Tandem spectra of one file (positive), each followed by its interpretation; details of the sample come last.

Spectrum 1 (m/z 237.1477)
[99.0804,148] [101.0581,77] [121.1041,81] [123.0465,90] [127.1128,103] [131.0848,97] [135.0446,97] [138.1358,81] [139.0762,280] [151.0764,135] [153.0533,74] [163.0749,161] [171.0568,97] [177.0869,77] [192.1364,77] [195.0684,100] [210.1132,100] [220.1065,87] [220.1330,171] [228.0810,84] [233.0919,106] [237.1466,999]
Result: Fragments with one fitting formula: 131.0848 C10H11+, 99.0804 C6H11O+. No formula scored well. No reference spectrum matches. RT = 3.4 min

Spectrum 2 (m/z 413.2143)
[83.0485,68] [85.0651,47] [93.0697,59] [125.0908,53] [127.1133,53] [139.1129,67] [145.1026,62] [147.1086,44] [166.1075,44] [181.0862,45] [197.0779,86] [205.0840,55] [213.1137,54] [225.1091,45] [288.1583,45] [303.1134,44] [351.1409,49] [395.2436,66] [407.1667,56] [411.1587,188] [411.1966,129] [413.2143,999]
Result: Fragments with one fitting formula: 93.0697 C7H9+, 85.0651 C5H9O+. No formula scored well. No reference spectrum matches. RT = 3.7 min

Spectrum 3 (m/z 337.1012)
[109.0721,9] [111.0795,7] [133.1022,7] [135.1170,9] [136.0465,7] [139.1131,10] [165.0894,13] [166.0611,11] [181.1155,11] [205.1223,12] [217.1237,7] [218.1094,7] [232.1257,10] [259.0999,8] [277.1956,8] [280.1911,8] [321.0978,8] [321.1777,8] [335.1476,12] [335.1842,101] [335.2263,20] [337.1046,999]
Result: Fragments with one fitting formula: 135.1170 C10H15+. No formula scored well. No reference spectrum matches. RT = 3.8 min

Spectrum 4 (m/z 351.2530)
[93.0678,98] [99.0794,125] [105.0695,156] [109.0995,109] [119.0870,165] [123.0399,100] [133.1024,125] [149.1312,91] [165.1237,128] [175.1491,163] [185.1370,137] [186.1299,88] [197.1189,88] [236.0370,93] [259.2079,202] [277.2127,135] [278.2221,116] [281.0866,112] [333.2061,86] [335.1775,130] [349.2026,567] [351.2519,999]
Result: Ion formula probably C21H35O4+. RT = 3.8 min

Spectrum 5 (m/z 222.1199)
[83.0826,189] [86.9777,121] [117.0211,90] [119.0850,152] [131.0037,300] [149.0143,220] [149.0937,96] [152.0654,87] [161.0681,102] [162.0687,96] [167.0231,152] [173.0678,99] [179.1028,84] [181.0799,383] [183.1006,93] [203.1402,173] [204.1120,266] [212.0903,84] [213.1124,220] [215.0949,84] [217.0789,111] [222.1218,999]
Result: No formula scored well. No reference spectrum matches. RT = 3.8 min

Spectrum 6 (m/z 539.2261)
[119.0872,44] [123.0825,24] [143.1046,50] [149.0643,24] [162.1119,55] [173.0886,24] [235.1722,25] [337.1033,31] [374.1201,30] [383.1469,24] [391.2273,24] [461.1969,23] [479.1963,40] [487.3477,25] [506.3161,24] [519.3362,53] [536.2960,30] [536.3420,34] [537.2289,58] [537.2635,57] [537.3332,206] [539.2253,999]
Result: Ion formula probably C28H36NaO9+. A better scan would help confirm this. RT = 4.2 min

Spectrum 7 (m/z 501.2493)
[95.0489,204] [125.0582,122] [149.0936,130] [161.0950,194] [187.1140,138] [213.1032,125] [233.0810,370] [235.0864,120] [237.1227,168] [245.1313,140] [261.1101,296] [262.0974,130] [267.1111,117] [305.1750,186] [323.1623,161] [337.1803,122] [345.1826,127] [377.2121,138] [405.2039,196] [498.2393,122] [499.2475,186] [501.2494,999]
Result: Ion formula probably C28H37O8+. A better scan would help confirm this. RT = 4.2 min

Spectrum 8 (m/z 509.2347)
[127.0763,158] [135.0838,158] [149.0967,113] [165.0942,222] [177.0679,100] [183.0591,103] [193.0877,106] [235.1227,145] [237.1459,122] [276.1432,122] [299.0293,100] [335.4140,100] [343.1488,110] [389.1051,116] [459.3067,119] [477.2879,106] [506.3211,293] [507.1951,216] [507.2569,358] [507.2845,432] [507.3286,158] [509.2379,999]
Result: Fragments with one fitting formula: 149.0967 C10H13O+. No formula scored well. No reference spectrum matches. RT = 4.4 min

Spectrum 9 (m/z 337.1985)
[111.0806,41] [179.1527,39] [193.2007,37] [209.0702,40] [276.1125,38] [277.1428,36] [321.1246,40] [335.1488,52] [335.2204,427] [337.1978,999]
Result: Ion formula probably C17H30NaO5+. Another ion of the same compound would help confirm this. RT = 4.6 min

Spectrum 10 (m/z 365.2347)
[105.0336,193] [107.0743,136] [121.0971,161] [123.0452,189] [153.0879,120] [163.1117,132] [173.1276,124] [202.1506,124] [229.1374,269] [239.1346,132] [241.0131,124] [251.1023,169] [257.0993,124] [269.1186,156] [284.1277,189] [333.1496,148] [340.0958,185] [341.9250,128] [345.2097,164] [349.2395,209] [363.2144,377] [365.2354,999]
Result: Fragments with one fitting formula: 163.1117 C11H15O+, 121.0971 C4H13N2O2+. No formula scored well. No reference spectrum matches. RT = 4.8 min

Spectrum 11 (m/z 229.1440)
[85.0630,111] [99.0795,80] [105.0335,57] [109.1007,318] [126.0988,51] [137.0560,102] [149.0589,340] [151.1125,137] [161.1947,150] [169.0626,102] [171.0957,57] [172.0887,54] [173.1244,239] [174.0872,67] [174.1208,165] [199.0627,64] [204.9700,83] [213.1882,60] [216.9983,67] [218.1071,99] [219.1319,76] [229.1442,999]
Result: Ion formula probably C12H21O4+. A better scan would help confirm this. RT = 4.8 min

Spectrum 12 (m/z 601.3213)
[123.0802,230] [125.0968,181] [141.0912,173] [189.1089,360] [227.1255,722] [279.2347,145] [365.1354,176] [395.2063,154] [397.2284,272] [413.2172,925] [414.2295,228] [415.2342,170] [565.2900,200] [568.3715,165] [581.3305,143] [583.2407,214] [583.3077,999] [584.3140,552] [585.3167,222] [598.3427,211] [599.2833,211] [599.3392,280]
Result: Fragments with one fitting formula: 141.0912 C8H13O2+, 125.0968 C8H13O+. No formula scored well. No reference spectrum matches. RT = 5.0 min

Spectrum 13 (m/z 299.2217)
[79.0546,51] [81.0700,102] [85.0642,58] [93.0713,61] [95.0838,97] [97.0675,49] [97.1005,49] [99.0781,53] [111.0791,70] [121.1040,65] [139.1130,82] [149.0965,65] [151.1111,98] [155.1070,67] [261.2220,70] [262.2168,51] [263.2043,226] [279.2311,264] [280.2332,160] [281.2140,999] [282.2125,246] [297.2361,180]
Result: Ion formula C17H31O4+; adduct and structure open. RT = 5.1 min

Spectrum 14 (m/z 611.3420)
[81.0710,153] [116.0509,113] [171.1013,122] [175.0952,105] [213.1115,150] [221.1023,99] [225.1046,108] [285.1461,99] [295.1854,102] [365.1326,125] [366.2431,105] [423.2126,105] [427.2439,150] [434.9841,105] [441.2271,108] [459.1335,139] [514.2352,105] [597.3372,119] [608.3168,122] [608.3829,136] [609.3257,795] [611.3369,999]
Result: No formula scored well. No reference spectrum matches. RT = 5.2 min

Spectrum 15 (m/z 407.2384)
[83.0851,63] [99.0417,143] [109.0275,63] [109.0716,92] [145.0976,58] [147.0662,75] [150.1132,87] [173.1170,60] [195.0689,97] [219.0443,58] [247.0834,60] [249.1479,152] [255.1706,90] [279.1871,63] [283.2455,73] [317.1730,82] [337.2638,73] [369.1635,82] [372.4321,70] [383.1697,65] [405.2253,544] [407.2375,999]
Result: Fragments with one fitting formula: 150.1132 C6H16NO3+, 83.0851 C6H11+. No formula scored well. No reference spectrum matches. RT = 5.2 min

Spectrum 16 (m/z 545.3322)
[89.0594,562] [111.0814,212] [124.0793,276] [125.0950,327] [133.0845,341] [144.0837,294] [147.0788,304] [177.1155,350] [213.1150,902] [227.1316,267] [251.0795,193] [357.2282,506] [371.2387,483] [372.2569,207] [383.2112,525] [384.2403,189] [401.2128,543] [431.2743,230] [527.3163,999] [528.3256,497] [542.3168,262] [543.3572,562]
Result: Fragments with one fitting formula: 89.0594 C4H9O2+. Often a marker: 89.0594 (polyethylene glycol unit); isomers are possible. No formula scored well. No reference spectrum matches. RT = 6.0 min

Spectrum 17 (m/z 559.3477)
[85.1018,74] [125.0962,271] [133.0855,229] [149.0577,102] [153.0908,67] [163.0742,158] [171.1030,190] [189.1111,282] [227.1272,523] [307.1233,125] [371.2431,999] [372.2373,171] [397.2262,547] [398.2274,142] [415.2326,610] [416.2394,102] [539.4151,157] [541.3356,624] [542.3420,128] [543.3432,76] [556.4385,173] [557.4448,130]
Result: Losses from the precursor: H2O to 541.3356. Ion formula probably C29H51O10+. RT = 6.2 min

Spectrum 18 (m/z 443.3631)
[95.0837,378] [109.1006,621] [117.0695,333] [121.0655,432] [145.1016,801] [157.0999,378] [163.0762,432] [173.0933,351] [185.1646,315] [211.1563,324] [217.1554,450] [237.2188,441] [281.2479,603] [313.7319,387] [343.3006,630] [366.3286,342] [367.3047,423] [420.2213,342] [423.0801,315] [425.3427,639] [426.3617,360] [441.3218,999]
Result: Fragments with one fitting formula: 145.1016 C11H13+, 121.0655 C8H9O+, 117.0695 C9H9+, 109.1006 C8H13+. No formula scored well. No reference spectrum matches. RT = 7.0 min

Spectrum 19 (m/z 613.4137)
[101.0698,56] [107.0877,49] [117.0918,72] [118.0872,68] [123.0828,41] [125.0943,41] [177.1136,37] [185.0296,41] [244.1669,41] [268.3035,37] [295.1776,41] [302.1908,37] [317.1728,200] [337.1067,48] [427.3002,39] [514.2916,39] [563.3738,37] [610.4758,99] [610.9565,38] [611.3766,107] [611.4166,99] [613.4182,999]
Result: Fragments with one fitting formula: 117.0918 C6H13O2+. No formula scored well. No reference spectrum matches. RT = 7.4 min

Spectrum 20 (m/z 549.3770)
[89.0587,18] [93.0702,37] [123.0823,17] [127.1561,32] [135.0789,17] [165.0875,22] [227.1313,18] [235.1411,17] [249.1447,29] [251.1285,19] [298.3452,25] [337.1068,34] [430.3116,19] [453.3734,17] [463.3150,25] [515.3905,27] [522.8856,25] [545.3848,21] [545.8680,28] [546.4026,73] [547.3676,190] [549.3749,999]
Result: Losses from the precursor: H2S to 515.3905. Fragments with one fitting formula: 93.0702 C7H9+. No formula scored well. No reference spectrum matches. RT = 7.8 min

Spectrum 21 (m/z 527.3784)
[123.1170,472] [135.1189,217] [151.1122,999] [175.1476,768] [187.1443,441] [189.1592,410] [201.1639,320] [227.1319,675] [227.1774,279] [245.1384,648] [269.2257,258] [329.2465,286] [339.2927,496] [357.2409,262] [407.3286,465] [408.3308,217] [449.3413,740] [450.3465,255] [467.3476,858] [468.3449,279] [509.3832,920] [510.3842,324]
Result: Fragments with one fitting formula: 151.1122 C10H15O+, 123.1170 C9H15+. No formula scored well. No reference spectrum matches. RT = 7.8 min

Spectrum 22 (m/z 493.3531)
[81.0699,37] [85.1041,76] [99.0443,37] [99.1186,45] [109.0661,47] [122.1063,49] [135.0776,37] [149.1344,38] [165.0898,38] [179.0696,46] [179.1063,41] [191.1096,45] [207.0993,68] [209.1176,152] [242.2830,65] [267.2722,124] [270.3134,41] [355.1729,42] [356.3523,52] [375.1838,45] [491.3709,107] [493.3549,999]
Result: Ion formula probably C29H49O6+. RT = 8.1 min

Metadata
Sample origin: Homo sapiens
Acquired on: maXis
Material: feces
Data set: Danone fermentation study
Tags: fecal, fermentation, fermented foods
